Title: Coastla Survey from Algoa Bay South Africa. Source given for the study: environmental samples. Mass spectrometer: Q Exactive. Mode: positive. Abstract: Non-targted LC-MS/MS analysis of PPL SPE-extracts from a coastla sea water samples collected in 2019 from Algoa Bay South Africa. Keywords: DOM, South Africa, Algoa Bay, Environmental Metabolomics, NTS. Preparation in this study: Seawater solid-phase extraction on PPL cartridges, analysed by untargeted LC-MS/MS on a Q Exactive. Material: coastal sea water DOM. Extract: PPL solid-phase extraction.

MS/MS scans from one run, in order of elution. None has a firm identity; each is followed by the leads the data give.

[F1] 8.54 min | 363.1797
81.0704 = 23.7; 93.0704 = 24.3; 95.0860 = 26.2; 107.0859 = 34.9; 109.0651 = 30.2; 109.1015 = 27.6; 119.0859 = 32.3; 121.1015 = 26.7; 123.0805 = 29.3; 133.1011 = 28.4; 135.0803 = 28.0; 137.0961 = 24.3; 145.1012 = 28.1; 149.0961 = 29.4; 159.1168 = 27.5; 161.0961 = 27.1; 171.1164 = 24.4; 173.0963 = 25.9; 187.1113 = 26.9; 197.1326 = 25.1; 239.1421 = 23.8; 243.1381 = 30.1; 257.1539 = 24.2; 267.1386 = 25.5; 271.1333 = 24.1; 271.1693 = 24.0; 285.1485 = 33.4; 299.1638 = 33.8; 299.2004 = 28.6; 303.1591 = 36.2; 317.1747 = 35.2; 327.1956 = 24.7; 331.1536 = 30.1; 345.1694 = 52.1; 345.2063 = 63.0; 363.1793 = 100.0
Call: C20H27O6+; most likely C20H26O6 as [M+H]+. No structure assigned.
Peak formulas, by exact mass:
  m/z 363.1793 precursor
  m/z 345.1694 C20H25O5+ (H2O lost)
  m/z 331.1536 C19H23O5+ (CH4O lost)
  m/z 317.1747 C19H25O4+ (CH2O2 lost)
  m/z 303.1591 C18H23O4+ (C2H4O2 lost)
  m/z 299.1638 C19H23O3+ (CH2O2 + H2O lost)
  m/z 285.1485 C18H21O3+ (C2H6O3 lost)
  m/z 271.1693 C18H23O2+ (C2H4O4 lost)
  m/z 271.1333 C17H19O3+ (C3H8O3 lost)
  m/z 267.1386 C18H19O2+ (C2H8O4 lost)
  m/z 257.1539 C17H21O2+ (C3H6O4 lost)
  m/z 243.1381 C16H19O2+ (C4H8O4 lost)
  m/z 197.1326 C15H17+ (C5H10O6 lost)
  m/z 187.1113 C13H15O+ (C7H12O5 lost)
  m/z 171.1164 C13H15+ (C7H12O6 lost)
  m/z 137.0961 C9H13O+
  m/z 119.0859 C9H11+
  m/z 109.1015 C8H13+
  m/z 109.0651 C7H9O+
  m/z 107.0859 C8H11+
  m/z 95.0860 C7H11+
  m/z 93.0704 C7H9+
  m/z 81.0704 C6H9+

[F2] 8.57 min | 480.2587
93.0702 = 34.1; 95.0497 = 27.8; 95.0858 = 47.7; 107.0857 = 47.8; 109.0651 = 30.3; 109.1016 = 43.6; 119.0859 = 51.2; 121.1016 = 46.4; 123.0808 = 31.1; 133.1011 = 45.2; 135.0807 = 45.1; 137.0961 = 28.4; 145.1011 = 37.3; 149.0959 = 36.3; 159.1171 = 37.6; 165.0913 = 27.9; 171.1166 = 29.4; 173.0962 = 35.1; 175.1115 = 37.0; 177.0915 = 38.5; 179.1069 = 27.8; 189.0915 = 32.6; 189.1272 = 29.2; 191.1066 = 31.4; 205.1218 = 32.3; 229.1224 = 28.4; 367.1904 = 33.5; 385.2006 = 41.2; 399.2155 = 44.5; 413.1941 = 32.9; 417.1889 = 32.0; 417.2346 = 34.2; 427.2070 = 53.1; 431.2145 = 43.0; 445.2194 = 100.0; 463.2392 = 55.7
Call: C25H38NO8+; most likely C25H34O8 as [M+NH4]+. No structure assigned.
Peak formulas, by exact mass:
  m/z 385.2006 C23H29O5+ (C2H9NO3 lost)
  m/z 367.1904 C23H27O4+ (C2H11NO4 lost)
  m/z 229.1224 C15H17O2+
  m/z 205.1218 C13H17O2+
  m/z 191.1066 C12H15O2+
  m/z 189.1272 C13H17O+
  m/z 189.0915 C12H13O2+
  m/z 179.1069 C11H15O2+
  m/z 177.0915 C11H13O2+
  m/z 175.1115 C12H15O+
  m/z 171.1166 C13H15+
  m/z 165.0913 C10H13O2+
  m/z 137.0961 C9H13O+
  m/z 119.0859 C9H11+
  m/z 109.1016 C8H13+
  m/z 109.0651 C7H9O+
  m/z 107.0857 C8H11+
  m/z 95.0858 C7H11+
  m/z 95.0497 C6H7O+
  m/z 93.0702 C7H9+

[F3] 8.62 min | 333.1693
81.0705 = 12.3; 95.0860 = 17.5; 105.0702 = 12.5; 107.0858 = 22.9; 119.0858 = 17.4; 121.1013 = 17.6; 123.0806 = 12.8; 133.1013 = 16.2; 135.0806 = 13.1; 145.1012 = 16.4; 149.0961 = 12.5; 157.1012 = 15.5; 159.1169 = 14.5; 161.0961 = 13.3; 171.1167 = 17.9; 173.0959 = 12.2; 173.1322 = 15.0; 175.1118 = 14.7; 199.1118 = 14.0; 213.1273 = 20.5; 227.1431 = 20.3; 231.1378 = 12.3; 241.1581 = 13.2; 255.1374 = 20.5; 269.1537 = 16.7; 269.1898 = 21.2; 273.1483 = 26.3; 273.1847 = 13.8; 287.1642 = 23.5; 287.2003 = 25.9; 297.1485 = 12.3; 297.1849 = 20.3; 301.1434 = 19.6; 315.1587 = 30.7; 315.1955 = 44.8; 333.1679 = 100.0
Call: Composition C19H25O5+; not identified further.
Peak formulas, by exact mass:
  m/z 333.1679 precursor
  m/z 315.1587 C19H23O4+ (H2O lost)
  m/z 301.1434 C18H21O4+ (CH4O lost)
  m/z 297.1485 C19H21O3+ (2 H2O lost)
  m/z 287.1642 C18H23O3+ (CH2O2 lost)
  m/z 273.1483 C17H21O3+ (C2H4O2 lost)
  m/z 269.1537 C18H21O2+ (CH2O2 + H2O lost)
  m/z 255.1374 C17H19O2+ (C2H6O3 lost)
  m/z 241.1581 C17H21O+ (C2H4O4 lost)
  m/z 231.1378 C15H19O2+ (C4H6O3 lost)
  m/z 227.1431 C16H19O+ (C3H6O4 lost)
  m/z 213.1273 C15H17O+ (C4H8O4 lost)
  m/z 199.1118 C14H15O+ (C5H10O4 lost)
  m/z 175.1118 C12H15O+ (C7H10O4 lost)
  m/z 173.1322 C13H17+ (C6H8O5 lost)
  m/z 171.1167 C13H15+ (C6H10O5 lost)
  m/z 119.0858 C9H11+
  m/z 107.0858 C8H11+
  m/z 105.0702 C8H9+
  m/z 95.0860 C7H11+
  m/z 81.0705 C6H9+

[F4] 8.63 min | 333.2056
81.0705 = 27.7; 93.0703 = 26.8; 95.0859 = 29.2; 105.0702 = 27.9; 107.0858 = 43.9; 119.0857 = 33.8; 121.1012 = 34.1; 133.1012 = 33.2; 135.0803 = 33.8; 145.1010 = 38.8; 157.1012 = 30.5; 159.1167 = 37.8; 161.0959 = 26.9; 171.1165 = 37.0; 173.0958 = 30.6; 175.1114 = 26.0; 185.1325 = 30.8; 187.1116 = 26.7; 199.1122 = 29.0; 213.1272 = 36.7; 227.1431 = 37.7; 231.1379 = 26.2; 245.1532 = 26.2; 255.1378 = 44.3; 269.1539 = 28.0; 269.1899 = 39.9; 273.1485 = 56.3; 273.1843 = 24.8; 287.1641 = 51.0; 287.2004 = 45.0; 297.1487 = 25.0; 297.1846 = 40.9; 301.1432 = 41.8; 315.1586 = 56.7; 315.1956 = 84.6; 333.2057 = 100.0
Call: C20H29O4+; most likely C20H28O4 as [M+H]+. No structure assigned.
Peak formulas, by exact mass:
  m/z 333.2057 precursor
  m/z 315.1956 C20H27O3+ (H2O lost)
  m/z 297.1846 C20H25O2+ (2 H2O lost)
  m/z 287.2004 C19H27O2+ (CH2O2 lost)
  m/z 287.1641 C18H23O3+ (C2H6O lost)
  m/z 273.1843 C18H25O2+ (C2H4O2 lost)
  m/z 273.1485 C17H21O3+ (C3H8O lost)
  m/z 269.1899 C19H25O+ (CH2O2 + H2O lost)
  m/z 269.1539 C18H21O2+ (C2H8O2 lost)
  m/z 255.1378 C17H19O2+ (C3H10O2 lost)
  m/z 245.1532 C16H21O2+ (C4H8O2 lost)
  m/z 231.1379 C15H19O2+ (C5H10O2 lost)
  m/z 227.1431 C16H19O+ (C4H10O3 lost)
  m/z 213.1272 C15H17O+ (C5H12O3 lost)
  m/z 199.1122 C14H15O+ (C6H14O3 lost)
  m/z 187.1116 C13H15O+ (C7H14O3 lost)
  m/z 185.1325 C14H17+ (C6H12O4 lost)
  m/z 175.1114 C12H15O+ (C8H14O3 lost)
  m/z 171.1165 C13H15+ (C7H14O4 lost)
  m/z 119.0857 C9H11+
  m/z 107.0858 C8H11+
  m/z 105.0702 C8H9+
  m/z 95.0859 C7H11+
  m/z 93.0703 C7H9+
  m/z 81.0705 C6H9+

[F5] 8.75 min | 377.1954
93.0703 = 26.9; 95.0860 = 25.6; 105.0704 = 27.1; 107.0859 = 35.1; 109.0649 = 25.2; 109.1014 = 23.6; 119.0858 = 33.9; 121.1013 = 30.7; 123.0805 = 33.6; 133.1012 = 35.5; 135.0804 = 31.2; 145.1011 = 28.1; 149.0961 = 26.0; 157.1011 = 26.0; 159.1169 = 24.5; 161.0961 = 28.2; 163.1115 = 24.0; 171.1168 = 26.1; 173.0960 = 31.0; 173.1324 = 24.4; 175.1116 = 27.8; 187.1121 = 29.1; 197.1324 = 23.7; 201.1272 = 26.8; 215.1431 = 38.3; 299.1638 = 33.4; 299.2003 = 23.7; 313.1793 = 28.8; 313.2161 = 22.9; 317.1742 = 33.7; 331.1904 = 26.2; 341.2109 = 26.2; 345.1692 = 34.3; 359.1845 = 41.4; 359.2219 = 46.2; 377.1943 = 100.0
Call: C21H29O6+; most likely C21H28O6 as [M+H]+. No structure assigned.
Peak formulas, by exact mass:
  m/z 377.1943 precursor
  m/z 359.1845 C21H27O5+ (H2O lost)
  m/z 345.1692 C20H25O5+ (CH4O lost)
  m/z 331.1904 C20H27O4+ (CH2O2 lost)
  m/z 317.1742 C19H25O4+ (C2H4O2 lost)
  m/z 313.1793 C20H25O3+ (CH2O2 + H2O lost)
  m/z 299.2003 C20H27O2+ (CH2O4 lost)
  m/z 299.1638 C19H23O3+ (C2H6O3 lost)
  m/z 215.1431 C15H19O+ (C6H10O5 lost)
  m/z 201.1272 C14H17O+ (C7H12O5 lost)
  m/z 197.1324 C15H17+ (C6H12O6 lost)
  m/z 187.1121 C13H15O+ (C8H14O5 lost)
  m/z 175.1116 C12H15O+
  m/z 173.1324 C13H17+
  m/z 171.1168 C13H15+
  m/z 163.1115 C11H15O+
  m/z 119.0858 C9H11+
  m/z 109.1014 C8H13+
  m/z 109.0649 C7H9O+
  m/z 107.0859 C8H11+
  m/z 105.0704 C8H9+
  m/z 95.0860 C7H11+
  m/z 93.0703 C7H9+

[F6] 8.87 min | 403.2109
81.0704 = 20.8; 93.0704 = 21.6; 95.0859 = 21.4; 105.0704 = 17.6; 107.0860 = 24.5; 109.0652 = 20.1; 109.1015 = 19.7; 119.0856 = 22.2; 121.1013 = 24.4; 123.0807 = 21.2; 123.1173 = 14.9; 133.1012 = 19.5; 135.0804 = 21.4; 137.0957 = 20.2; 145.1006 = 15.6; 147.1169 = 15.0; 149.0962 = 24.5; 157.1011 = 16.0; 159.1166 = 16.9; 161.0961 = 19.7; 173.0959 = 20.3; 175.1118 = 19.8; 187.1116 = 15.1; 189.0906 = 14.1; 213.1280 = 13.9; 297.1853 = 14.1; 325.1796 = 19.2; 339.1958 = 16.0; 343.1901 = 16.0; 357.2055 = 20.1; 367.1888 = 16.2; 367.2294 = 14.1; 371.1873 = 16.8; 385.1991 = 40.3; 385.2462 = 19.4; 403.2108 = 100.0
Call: Composition C23H31O6+; not identified further.
Peak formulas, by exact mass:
  m/z 403.2108 precursor
  m/z 357.2055 C22H29O4+ (CH2O2 lost)
  m/z 343.1901 C21H27O4+ (C2H4O2 lost)
  m/z 339.1958 C22H27O3+ (CH2O2 + H2O lost)
  m/z 325.1796 C21H25O3+ (C2H6O3 lost)
  m/z 297.1853 C20H25O2+ (C3H6O4 lost)
  m/z 213.1280 C15H17O+ (C8H14O5 lost)
  m/z 189.0906 C12H13O2+
  m/z 187.1116 C13H15O+
  m/z 175.1118 C12H15O+
  m/z 147.1169 C11H15+
  m/z 137.0957 C9H13O+
  m/z 123.1173 C9H15+
  m/z 119.0856 C9H11+
  m/z 109.1015 C8H13+
  m/z 109.0652 C7H9O+
  m/z 107.0860 C8H11+
  m/z 105.0704 C8H9+
  m/z 95.0859 C7H11+
  m/z 93.0704 C7H9+
  m/z 81.0704 C6H9+

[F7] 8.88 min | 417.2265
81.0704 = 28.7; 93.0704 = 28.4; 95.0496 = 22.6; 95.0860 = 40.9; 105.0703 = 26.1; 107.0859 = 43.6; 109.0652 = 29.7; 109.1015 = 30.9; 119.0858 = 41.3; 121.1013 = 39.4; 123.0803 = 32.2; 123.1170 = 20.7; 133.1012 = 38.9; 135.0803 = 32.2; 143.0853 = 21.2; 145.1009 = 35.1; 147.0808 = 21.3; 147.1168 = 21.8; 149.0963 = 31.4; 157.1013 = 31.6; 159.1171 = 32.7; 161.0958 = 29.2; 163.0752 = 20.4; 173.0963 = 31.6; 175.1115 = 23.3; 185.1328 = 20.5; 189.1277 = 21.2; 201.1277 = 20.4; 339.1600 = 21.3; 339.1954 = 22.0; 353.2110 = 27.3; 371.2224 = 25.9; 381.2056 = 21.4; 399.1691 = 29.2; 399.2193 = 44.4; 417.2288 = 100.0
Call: Composition C24H33O6+; not identified further.
Peak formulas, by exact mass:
  m/z 417.2288 precursor
  m/z 381.2056 C24H29O4+ (2 H2O lost)
  m/z 371.2224 C23H31O4+ (CH2O2 lost)
  m/z 353.2110 C23H29O3+ (CH2O2 + H2O lost)
  m/z 339.1954 C22H27O3+ (C2H6O3 lost)
  m/z 339.1600 C21H23O4+ (C3H10O2 lost)
  m/z 201.1277 C14H17O+
  m/z 189.1277 C13H17O+
  m/z 185.1328 C14H17+
  m/z 175.1115 C12H15O+
  m/z 163.0752 C10H11O2+
  m/z 147.1168 C11H15+
  m/z 147.0808 C10H11O+
  m/z 143.0853 C11H11+
  m/z 123.1170 C9H15+
  m/z 119.0858 C9H11+
  m/z 109.1015 C8H13+
  m/z 109.0652 C7H9O+
  m/z 107.0859 C8H11+
  m/z 105.0703 C8H9+
  m/z 95.0860 C7H11+
  m/z 95.0496 C6H7O+
  m/z 93.0704 C7H9+
  m/z 81.0704 C6H9+

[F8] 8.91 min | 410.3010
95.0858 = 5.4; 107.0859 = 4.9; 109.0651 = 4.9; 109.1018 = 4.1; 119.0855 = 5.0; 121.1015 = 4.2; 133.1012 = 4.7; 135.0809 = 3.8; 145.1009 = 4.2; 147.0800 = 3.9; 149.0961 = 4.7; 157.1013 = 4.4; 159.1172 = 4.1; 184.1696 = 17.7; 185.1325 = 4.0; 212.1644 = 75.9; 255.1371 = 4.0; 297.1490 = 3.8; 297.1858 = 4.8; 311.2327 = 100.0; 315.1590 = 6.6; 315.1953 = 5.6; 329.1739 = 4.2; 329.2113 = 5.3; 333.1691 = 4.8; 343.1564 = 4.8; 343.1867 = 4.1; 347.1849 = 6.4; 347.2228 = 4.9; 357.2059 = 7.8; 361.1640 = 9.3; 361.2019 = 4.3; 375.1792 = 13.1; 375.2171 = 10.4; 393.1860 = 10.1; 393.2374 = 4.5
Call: Ion formula probably C22H40N3O4+.
Peak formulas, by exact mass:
  m/z 311.2327 C17H31N2O3+ (C5H9NO lost)
  m/z 212.1644 C12H22NO2+ (C10H18N2O2 lost)
  m/z 184.1696 C11H22NO+
  m/z 119.0855 C9H11+
  m/z 109.1018 C8H13+
  m/z 109.0651 C7H9O+
  m/z 107.0859 C8H11+
  m/z 95.0858 C7H11+

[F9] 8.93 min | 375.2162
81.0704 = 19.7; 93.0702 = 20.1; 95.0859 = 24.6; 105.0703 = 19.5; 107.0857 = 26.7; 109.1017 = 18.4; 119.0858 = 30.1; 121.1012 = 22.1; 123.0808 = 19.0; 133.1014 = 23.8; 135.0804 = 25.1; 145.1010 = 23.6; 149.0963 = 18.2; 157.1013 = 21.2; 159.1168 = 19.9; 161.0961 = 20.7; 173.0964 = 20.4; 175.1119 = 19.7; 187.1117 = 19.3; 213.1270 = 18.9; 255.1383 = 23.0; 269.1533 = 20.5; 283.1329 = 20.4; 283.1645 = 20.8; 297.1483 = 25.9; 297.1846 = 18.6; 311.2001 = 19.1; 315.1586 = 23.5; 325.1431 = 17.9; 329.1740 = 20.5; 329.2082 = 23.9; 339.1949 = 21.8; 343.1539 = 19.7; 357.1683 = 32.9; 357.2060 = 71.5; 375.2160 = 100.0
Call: C22H31O5+; most likely C22H30O5 as [M+H]+. No structure assigned.
Peak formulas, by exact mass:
  m/z 375.2160 precursor
  m/z 357.2060 C22H29O4+ (H2O lost)
  m/z 339.1949 C22H27O3+ (2 H2O lost)
  m/z 329.1740 C20H25O4+ (C2H6O lost)
  m/z 315.1586 C19H23O4+ (C3H8O lost)
  m/z 311.2001 C21H27O2+ (CH2O2 + H2O lost)
  m/z 297.1846 C20H25O2+ (C2H6O3 lost)
  m/z 297.1483 C19H21O3+ (C3H10O2 lost)
  m/z 269.1533 C18H21O2+ (C4H10O3 lost)
  m/z 255.1383 C17H19O2+ (C5H12O3 lost)
  m/z 213.1270 C15H17O+ (C7H14O4 lost)
  m/z 187.1117 C13H15O+ (C9H16O4 lost)
  m/z 175.1119 C12H15O+
  m/z 119.0858 C9H11+
  m/z 109.1017 C8H13+
  m/z 107.0857 C8H11+
  m/z 105.0703 C8H9+
  m/z 95.0859 C7H11+
  m/z 93.0702 C7H9+
  m/z 81.0704 C6H9+

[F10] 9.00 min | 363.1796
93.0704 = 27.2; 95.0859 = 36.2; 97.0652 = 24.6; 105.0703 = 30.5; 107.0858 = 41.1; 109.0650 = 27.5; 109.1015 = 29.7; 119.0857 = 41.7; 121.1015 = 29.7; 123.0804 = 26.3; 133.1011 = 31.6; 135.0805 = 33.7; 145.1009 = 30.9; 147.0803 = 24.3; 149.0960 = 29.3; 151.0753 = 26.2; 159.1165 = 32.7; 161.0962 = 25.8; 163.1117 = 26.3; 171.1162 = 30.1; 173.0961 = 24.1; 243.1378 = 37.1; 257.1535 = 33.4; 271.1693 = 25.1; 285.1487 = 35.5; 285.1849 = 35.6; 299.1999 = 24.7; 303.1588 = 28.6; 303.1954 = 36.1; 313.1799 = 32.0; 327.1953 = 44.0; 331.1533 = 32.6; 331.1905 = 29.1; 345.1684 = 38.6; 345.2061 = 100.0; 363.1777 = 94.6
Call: Precursor loses CH4O to 331.1533, C2H4O2 to 303.1588. By mass alone: 163.1117 C11H15O+, 147.0803 C10H11O+, 119.0857 C9H11+, 109.1015 C8H13+, 109.0650 C7H9O+, 107.0858 C8H11+, 105.0703 C8H9+, 97.0652 C6H9O+, 95.0859 C7H11+. No formula scored well. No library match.

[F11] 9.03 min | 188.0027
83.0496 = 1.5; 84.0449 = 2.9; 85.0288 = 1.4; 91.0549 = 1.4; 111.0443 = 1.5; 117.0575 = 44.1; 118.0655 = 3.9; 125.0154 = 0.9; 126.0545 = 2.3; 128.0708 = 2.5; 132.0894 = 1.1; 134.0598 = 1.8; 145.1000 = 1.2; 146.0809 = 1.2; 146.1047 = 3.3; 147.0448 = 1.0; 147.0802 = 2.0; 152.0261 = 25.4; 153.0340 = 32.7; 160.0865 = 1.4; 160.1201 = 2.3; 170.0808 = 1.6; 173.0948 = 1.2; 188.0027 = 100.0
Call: Composition C8H8Cl2N+; not identified further.
Peak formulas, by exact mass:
  m/z 188.0027 precursor
  m/z 153.0340 C8H8ClN+•
  m/z 152.0261 C8H7ClN+ (HCl lost)
  m/z 118.0655 C8H8N+ (Cl2 lost)

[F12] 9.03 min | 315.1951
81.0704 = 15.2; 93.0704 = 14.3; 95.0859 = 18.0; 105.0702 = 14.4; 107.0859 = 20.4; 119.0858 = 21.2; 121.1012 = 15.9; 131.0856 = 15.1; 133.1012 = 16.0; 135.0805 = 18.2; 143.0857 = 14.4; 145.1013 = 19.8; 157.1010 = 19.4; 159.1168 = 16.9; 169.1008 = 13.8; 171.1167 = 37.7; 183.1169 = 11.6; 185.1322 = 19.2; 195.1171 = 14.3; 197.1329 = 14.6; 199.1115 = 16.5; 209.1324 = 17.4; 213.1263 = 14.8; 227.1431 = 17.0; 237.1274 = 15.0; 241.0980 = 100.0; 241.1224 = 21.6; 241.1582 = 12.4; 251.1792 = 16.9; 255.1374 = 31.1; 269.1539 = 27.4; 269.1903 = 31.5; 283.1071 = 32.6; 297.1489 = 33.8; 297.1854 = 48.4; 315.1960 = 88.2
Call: Composition C20H27O3+; not identified further.
Peak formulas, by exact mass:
  m/z 315.1960 precursor
  m/z 297.1854 C20H25O2+ (H2O lost)
  m/z 269.1903 C19H25O+ (CH2O2 lost)
  m/z 269.1539 C18H21O2+ (C2H6O lost)
  m/z 255.1374 C17H19O2+ (C3H8O lost)
  m/z 251.1792 C19H23+ (CH2O2 + H2O lost)
  m/z 241.1582 C17H21O+ (C3H6O2 lost)
  m/z 241.1224 C16H17O2+ (C4H10O lost)
  m/z 237.1274 C17H17O+ (C3H10O2 lost)
  m/z 227.1431 C16H19O+ (C4H8O2 lost)
  m/z 209.1324 C16H17+ (C4H10O3 lost)
  m/z 199.1115 C14H15O+ (C6H12O2 lost)
  m/z 197.1329 C15H17+ (C5H10O3 lost)
  m/z 195.1171 C15H15+ (C5H12O3 lost)
  m/z 185.1322 C14H17+ (C6H10O3 lost)
  m/z 183.1169 C14H15+ (C6H12O3 lost)
  m/z 171.1167 C13H15+ (C7H12O3 lost)
  m/z 169.1008 C13H13+ (C7H14O3 lost)
  m/z 143.0857 C11H11+ (C9H16O3 lost)
  m/z 131.0856 C10H11+ (C10H16O3 lost)
  m/z 119.0858 C9H11+ (C11H16O3 lost)
  m/z 107.0859 C8H11+
  m/z 105.0702 C8H9+
  m/z 95.0859 C7H11+
  m/z 93.0704 C7H9+
  m/z 81.0704 C6H9+

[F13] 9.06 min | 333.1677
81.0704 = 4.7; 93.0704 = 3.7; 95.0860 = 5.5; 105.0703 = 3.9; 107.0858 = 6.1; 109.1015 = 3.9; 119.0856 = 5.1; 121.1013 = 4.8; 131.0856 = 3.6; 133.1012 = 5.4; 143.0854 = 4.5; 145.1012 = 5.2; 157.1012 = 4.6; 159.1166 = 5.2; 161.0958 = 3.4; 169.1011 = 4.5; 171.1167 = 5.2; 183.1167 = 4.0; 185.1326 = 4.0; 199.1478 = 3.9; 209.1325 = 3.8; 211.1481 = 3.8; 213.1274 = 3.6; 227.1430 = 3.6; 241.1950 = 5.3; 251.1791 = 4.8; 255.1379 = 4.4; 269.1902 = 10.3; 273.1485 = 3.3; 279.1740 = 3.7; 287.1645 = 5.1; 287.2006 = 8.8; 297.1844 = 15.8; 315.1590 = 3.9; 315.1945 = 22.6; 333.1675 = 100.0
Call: C17H26NaO5+; most likely C17H26O5 as [M+Na]+. No structure assigned. Another ion of the same compound would help confirm this.
Peak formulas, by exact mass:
  m/z 333.1675 precursor
  m/z 273.1485 C17H21O3+ (H5NaO2 lost)
  m/z 255.1379 C17H19O2+ (H7NaO3 lost)
  m/z 227.1430 C16H19O+ (CH7NaO4 lost)
  m/z 213.1274 C15H17O+ (C2H9NaO4 lost)
  m/z 211.1481 C16H19+ (CH7NaO5 lost)
  m/z 209.1325 C16H17+ (CH9NaO5 lost)
  m/z 199.1478 C15H19+ (C2H7NaO5 lost)
  m/z 185.1326 C14H17+ (C3H9NaO5 lost)
  m/z 183.1167 C14H15+ (C3H11NaO5 lost)
  m/z 171.1167 C13H15+ (C4H11NaO5 lost)
  m/z 169.1011 C13H13+ (C4H13NaO5 lost)
  m/z 143.0854 C11H11+ (C6H15NaO5 lost)
  m/z 131.0856 C10H11+
  m/z 119.0856 C9H11+
  m/z 109.1015 C8H13+
  m/z 107.0858 C8H11+
  m/z 105.0703 C8H9+
  m/z 95.0860 C7H11+
  m/z 93.0704 C7H9+
  m/z 81.0704 C6H9+

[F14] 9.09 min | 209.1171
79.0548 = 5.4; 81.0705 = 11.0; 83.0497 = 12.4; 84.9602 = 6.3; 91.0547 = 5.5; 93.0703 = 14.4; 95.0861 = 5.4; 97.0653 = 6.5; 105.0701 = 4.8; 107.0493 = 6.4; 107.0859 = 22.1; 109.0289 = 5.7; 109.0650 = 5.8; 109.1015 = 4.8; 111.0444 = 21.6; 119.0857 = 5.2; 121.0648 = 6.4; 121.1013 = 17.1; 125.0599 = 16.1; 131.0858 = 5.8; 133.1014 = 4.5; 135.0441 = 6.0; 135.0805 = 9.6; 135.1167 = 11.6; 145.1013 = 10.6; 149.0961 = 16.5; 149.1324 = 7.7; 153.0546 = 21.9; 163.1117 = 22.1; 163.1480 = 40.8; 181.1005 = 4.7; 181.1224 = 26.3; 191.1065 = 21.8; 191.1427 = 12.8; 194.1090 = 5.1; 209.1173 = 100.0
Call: Composition C12H17O3+; not identified further.
Peak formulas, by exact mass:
  m/z 209.1173 precursor
  m/z 191.1065 C12H15O2+ (H2O lost)
  m/z 181.1224 C11H17O2+ (CO lost)
  m/z 163.1117 C11H15O+ (CH2O2 lost)
  m/z 153.0546 C8H9O3+ (C4H8 lost)
  m/z 135.1167 C10H15+ (C2H2O3 lost)
  m/z 135.0441 C8H7O2+ (C4H10O lost)
  m/z 131.0858 C10H11+ (C2H6O3 lost)
  m/z 125.0599 C7H9O2+ (C5H8O lost)
  m/z 121.0648 C8H9O+ (C4H8O2 lost)
  m/z 119.0857 C9H11+ (C3H6O3 lost)
  m/z 111.0444 C6H7O2+ (C6H10O lost)
  m/z 109.1015 C8H13+ (C4H4O3 lost)
  m/z 109.0650 C7H9O+ (C5H8O2 lost)
  m/z 109.0289 C6H5O2+ (C6H12O lost)
  m/z 107.0859 C8H11+ (C4H6O3 lost)
  m/z 107.0493 C7H7O+ (C5H10O2 lost)
  m/z 105.0701 C8H9+ (C4H8O3 lost)
  m/z 97.0653 C6H9O+ (C6H8O2 lost)
  m/z 95.0861 C7H11+ (C5H6O3 lost)
  m/z 93.0703 C7H9+ (C5H8O3 lost)
  m/z 91.0547 C7H7+ (C5H10O3 lost)
  m/z 83.0497 C5H7O+ (C7H10O2 lost)
  m/z 81.0705 C6H9+ (C6H8O3 lost)
  m/z 79.0548 C6H7+ (C6H10O3 lost)

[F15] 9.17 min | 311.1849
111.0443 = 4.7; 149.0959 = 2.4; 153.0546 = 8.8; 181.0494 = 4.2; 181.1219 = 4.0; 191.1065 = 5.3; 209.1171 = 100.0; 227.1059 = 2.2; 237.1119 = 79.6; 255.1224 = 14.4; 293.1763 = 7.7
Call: C17H27O5+; most likely C17H26O5 as [M+H]+. No structure assigned.
Peak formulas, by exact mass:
  m/z 255.1224 C13H19O5+ (C4H8 lost)
  m/z 237.1119 C13H17O4+ (C4H10O lost)
  m/z 209.1171 C12H17O3+ (C5H10O2 lost)
  m/z 191.1065 C12H15O2+ (C5H12O3 lost)
  m/z 181.1219 C11H17O2+ (C6H10O3 lost)
  m/z 181.0494 C9H9O4+ (C8H18O lost)
  m/z 153.0546 C8H9O3+ (C9H18O2 lost)
  m/z 111.0443 C6H7O2+
